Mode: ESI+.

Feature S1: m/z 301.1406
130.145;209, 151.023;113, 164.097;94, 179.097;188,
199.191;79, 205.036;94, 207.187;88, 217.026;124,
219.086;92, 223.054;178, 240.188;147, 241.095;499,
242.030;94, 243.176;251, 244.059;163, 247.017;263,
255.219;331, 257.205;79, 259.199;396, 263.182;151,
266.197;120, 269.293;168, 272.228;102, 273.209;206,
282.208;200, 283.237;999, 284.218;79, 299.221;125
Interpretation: Ion formula C16H22NaO4+; adduct and structure open. This ion alone may not settle the call. Some main peaks are unassigned, so the spectrum may be mixed. Retention 481 s.

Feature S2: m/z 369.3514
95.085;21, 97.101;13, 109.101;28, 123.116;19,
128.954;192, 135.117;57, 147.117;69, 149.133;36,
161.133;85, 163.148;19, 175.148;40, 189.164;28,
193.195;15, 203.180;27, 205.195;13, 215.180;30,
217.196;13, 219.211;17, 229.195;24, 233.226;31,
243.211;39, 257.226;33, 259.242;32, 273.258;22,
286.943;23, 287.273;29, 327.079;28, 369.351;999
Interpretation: [M+H-H2O]+ of C27H46O; best candidate, uncertain: Cholesterol, CC(C)CCCC(C)C1CCC2C3CC=C4CC(O)CCC4(C)C3CCC12C. Class: Steroids and steroid derivatives. Retention 447 s.
Annotated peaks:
  369.351 C27H45+ (precursor)
  287.273 C21H35+ loss of C6H10
  273.258 C20H33+ loss of C7H12
  259.242 C19H31+
  257.226 C19H29+
  243.211 C18H27+
  233.226 C17H29+
  229.195 C17H25+
  219.211 C16H27+
  215.180 C16H23+
  205.195 C15H25+
  203.180 C15H23+
  193.195 C14H25+
  189.164 C14H21+
  175.148 C13H19+
  163.148 C12H19+
  161.133 C12H17+
  149.133 C11H17+
  147.117 C11H15+
  135.117 C10H15+
  123.116 C9H15+
  109.101 C8H13+
  97.101 C7H13+
  95.085 C7H11+
Possible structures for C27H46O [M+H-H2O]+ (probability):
  Cholesterol, CC(C)CCCC(C)C1CCC2C3CC=C4CC(O)CCC4(C)C3CCC12C 59%
  not listed 41%

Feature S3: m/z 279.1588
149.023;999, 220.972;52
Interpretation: C16H23O4+; most likely C16H22O4 as [M+H]+. No structure assigned. Class: Benzene and substituted derivatives. Retention 450 s.
Annotated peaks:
  149.023 C8H5O3+
Possible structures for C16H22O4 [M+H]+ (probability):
  Dibutyl phthalate, CCCCOC(=O)c1ccccc1C(=O)OCCCC 30%
  Diisobutyl phthalate, CC(C)COC(=O)c1ccccc1C(=O)OCC(C)C 8%
  Octyl hydrogen phthalate, CCCCCCCCOC(=O)c1ccccc1C(=O)O 7%
  2-Methyl butyl propyl phthalate, CCCOC(=O)c1ccccc1C(=O)OCC(C)CC 4%
  not listed 51%

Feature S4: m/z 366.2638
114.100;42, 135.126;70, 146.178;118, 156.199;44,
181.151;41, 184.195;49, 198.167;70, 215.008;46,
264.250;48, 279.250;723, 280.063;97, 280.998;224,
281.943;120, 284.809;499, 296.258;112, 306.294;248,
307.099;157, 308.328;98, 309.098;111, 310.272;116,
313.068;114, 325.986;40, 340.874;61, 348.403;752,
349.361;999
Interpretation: Tentative composition C21H36NO4+. Some main peaks are unassigned, so the spectrum may be mixed. Retention 476 s.

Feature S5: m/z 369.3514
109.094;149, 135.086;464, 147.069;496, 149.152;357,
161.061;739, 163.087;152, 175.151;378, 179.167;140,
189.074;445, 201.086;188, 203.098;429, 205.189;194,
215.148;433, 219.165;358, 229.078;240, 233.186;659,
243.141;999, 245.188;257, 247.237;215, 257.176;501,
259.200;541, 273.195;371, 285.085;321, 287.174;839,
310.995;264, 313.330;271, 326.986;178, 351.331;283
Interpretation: Ion formula C27H45+; adduct and structure open. This scan alone may not settle the call. Some main peaks are unassigned, so the spectrum may be mixed. Retention 448 s.

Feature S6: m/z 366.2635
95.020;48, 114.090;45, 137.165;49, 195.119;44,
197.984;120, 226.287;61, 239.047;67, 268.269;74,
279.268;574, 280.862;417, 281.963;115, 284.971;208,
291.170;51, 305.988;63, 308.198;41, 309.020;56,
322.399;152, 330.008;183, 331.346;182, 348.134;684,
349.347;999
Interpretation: Tentative composition C21H36NO4+. Some main peaks are unassigned, so the spectrum may be mixed. Retention 443 s.

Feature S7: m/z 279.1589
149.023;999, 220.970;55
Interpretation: C16H23O4+; most likely C16H22O4 as [M+H]+. No structure assigned. Class: Benzene and substituted derivatives. Retention 440 s.
Annotated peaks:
  149.023 C8H5O3+
Possible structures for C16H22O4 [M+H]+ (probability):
  Diisobutyl phthalate, CC(C)COC(=O)c1ccccc1C(=O)OCC(C)C 30%
  Dibutyl phthalate, CCCCOC(=O)c1ccccc1C(=O)OCCCC 9%
  Octyl hydrogen phthalate, CCCCCCCCOC(=O)c1ccccc1C(=O)O 6%
  not listed 55%

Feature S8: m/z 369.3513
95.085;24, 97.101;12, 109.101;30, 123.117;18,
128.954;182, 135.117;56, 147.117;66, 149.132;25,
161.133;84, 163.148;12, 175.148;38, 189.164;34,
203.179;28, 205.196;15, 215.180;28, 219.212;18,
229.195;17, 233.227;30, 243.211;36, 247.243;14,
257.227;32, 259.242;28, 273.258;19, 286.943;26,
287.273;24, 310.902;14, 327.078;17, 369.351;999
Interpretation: [M+H-H2O]+ of C27H46O; best candidate, uncertain: Cholesterol, CC(C)CCCC(C)C1CCC2C3CC=C4CC(O)CCC4(C)C3CCC12C. Class: Steroids and steroid derivatives. Retention 469 s.
Annotated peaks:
  369.351 C27H45+ (precursor)
  287.273 C21H35+ loss of C6H10
  273.258 C20H33+ loss of C7H12
  259.242 C19H31+
  257.227 C19H29+
  247.243 C18H31+
  243.211 C18H27+
  233.227 C17H29+
  229.195 C17H25+
  219.212 C16H27+
  215.180 C16H23+
  205.196 C15H25+
  203.179 C15H23+
  189.164 C14H21+
  175.148 C13H19+
  163.148 C12H19+
  161.133 C12H17+
  149.132 C11H17+
  147.117 C11H15+
  135.117 C10H15+
  123.117 C9H15+
  109.101 C8H13+
  97.101 C7H13+
  95.085 C7H11+
Possible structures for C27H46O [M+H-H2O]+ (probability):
  Cholesterol, CC(C)CCCC(C)C1CCC2C3CC=C4CC(O)CCC4(C)C3CCC12C 59%
  not listed 41%

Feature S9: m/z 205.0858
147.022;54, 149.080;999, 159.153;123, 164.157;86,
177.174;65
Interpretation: Tentative composition C12H13O3+. This scan alone may not settle the call. Some main peaks are unassigned, so the spectrum may be mixed. Retention 480 s.

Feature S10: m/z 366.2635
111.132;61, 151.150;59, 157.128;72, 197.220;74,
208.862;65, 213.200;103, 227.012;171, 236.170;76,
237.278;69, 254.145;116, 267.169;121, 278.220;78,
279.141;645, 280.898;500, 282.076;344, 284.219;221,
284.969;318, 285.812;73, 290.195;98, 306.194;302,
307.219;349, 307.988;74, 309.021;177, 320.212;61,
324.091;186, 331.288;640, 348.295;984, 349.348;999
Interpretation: Tentative composition C21H36NO4+. Some main peaks are unassigned, so the spectrum may be mixed. Retention 464 s.

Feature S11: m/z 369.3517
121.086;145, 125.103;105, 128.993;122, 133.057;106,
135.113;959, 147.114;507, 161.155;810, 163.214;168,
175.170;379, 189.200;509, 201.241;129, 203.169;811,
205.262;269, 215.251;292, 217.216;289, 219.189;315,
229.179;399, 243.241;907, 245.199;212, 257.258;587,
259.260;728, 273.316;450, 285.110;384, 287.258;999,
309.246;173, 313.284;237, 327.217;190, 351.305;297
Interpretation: Ion formula C27H45+; adduct and structure open. This scan alone may not settle the call. Some main peaks are unassigned, so the spectrum may be mixed. Retention 439 s.

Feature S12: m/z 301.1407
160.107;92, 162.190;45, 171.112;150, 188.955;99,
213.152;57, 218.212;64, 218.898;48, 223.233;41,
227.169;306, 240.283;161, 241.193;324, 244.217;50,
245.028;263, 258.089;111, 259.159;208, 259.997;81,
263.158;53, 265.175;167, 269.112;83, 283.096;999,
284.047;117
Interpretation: Ion formula C16H22NaO4+; adduct and structure open. This ion alone may not settle the call. Some main peaks are unassigned, so the spectrum may be mixed. Retention 457 s.

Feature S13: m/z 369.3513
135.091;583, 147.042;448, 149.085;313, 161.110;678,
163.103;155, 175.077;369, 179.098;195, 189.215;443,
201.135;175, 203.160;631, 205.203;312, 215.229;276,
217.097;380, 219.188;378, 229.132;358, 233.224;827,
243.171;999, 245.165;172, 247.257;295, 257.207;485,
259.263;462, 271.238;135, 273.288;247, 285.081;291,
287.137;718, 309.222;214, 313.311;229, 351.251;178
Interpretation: Ion formula C27H45+; adduct and structure open. This scan alone may not settle the call. Some main peaks are unassigned, so the spectrum may be mixed. Retention 470 s.

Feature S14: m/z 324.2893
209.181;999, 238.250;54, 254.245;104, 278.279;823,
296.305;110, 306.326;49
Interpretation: Tentative composition C20H38NO2+. This scan alone may not settle the call. Some main peaks are unassigned, so the spectrum may be mixed. Retention 472 s.

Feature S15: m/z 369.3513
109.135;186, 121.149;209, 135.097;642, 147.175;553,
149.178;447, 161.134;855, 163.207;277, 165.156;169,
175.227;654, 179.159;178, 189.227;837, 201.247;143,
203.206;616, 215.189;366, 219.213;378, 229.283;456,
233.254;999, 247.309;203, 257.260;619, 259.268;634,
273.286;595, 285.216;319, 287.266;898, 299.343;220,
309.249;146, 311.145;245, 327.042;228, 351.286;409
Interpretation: Ion formula C27H45+; adduct and structure open. This scan alone may not settle the call. Some main peaks are unassigned, so the spectrum may be mixed. Retention 460 s.

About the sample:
Mass spectrometer: LTQ Velos ETD
Sample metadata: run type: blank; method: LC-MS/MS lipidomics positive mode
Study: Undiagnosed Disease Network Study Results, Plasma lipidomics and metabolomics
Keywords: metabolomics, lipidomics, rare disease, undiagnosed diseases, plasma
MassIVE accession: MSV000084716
